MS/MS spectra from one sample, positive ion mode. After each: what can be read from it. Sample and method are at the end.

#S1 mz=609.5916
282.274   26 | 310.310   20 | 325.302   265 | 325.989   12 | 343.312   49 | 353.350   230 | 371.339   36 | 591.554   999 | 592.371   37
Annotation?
Ion formula C38H77N2O3+; adduct and structure open. This scan alone may not settle the call. Retention time: 22.2 min.

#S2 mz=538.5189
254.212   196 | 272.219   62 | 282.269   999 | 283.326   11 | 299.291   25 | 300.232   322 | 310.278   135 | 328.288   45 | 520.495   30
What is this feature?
Ion formula C34H68NO3+; adduct and structure open. This scan alone may not settle the call. Much of the strong signal is not assigned to this ion. Retention time: 22.4 min.

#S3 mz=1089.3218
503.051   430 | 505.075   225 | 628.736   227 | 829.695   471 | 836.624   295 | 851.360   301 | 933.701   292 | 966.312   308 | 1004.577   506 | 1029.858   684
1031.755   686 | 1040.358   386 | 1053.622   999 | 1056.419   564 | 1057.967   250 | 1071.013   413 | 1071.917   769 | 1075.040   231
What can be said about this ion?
Tentative composition C54H57O24+. Much of the strong signal is not assigned to this ion. Retention time: 22.5 min.

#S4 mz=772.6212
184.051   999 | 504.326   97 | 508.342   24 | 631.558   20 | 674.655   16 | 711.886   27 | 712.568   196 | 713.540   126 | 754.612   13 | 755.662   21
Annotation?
Tentative composition C44H87NO7P+. This scan alone may not settle the call. Retention time: 22.7 min.

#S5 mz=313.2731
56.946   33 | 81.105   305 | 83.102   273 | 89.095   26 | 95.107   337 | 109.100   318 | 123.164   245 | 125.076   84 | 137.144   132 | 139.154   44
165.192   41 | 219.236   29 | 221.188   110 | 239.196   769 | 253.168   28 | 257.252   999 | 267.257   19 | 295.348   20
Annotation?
Ion formula C19H37O3+; adduct and structure open. This scan alone may not settle the call. Much of the strong signal is not assigned to this ion. Retention time: 24.2 min.

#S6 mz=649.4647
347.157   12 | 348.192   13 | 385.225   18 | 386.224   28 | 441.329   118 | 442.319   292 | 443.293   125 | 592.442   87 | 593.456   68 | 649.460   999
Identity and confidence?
Tentative composition C42H64O3P+. What was isolated is the M+2 isotope of that ion. Retention time: 24.7 min.

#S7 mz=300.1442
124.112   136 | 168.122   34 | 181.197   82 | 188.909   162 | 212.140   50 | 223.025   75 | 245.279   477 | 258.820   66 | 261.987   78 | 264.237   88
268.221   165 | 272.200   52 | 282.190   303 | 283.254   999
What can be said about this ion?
Mass differences fit C6H8O6 to 124.112. Fragments with one fitting formula: 124.112 C8H14N+. No confident formula. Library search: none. Retention time: 25.7 min.

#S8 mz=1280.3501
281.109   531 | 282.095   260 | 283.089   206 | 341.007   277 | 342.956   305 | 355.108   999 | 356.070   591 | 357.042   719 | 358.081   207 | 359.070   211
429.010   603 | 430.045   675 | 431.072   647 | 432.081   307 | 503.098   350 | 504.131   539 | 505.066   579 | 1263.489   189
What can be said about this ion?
Reads as siloxane background ion. This scan alone may not settle the call. Retention time: 26.2 min.

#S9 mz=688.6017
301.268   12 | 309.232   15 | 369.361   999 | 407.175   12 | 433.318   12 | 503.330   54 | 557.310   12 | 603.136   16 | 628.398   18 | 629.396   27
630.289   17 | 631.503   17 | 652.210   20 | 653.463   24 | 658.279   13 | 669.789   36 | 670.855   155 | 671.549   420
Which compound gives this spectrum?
Tentative composition C47H78NO2+. Retention time: 27.6 min.

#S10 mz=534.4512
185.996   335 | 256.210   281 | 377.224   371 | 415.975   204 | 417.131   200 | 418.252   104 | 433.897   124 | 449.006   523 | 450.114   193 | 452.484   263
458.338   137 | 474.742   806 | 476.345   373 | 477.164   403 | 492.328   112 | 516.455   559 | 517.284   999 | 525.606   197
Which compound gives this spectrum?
Tentative composition C33H60NO4+. This scan alone may not settle the call. Much of the strong signal is not assigned to this ion. Retention time: 31.5 min.

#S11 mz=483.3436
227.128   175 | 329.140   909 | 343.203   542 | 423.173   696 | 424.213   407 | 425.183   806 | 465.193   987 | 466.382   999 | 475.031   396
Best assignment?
Tentative composition C29H48NaO4+. This ion alone may not settle the call. Retention time: 33.9 min.

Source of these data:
Organism: Homo sapiens
MS platform: LTQ Velos ETD
Run details: clinical group: reference population (no known metabolic disease); material: cerebrospinal fluid; method: lipidomics LC-MS/MS positive mode
Dataset: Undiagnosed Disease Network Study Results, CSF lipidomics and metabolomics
